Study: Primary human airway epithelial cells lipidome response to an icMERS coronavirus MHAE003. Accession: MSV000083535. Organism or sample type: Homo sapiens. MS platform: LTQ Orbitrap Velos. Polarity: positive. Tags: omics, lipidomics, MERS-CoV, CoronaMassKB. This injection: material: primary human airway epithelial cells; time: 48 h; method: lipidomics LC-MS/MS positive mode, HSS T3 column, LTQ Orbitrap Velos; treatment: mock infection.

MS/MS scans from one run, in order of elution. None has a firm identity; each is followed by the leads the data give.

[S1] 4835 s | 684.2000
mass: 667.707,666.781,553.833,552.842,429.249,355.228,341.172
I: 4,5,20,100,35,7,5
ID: Reads as siloxane background ion. This scan alone may not settle the call.

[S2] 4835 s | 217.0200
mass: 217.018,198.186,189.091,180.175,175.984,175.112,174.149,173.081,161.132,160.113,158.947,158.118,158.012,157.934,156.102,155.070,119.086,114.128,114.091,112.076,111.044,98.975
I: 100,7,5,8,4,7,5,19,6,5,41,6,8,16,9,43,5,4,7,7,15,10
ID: No confident match or formula.

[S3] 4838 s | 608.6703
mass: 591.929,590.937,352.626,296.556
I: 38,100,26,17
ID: Best ion formula, uncertain: C41H86NO+.

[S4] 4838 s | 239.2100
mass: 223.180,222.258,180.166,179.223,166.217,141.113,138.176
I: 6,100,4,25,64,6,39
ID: Composition C14H27N2O+; not identified further. This scan alone may not settle the call. Much of the strong signal is not assigned to this ion.

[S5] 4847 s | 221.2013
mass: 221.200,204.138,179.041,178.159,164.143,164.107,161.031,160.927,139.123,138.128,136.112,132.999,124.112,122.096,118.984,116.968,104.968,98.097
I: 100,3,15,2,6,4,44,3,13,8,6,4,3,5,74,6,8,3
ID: Low-mass fragments fit 164.143 C11H18N+, 139.123 C8H15N2+, 138.128 C9H16N+, 136.112 C9H14N+, 122.096 C8H12N+.

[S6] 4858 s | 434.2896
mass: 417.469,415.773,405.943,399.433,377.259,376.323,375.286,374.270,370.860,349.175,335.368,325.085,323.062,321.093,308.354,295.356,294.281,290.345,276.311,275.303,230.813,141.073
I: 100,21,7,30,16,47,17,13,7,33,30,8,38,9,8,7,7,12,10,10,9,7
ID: Best ion formula, uncertain: C25H40NO5+. Much of the strong signal is not assigned to this ion.

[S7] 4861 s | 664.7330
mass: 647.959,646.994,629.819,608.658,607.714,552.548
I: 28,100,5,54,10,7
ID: Reads as inorganic or metal-containing ion.

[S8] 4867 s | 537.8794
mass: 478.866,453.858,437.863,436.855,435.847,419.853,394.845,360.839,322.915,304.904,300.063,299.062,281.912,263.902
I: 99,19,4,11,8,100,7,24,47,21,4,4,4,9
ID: Reads as inorganic or metal-containing ion.
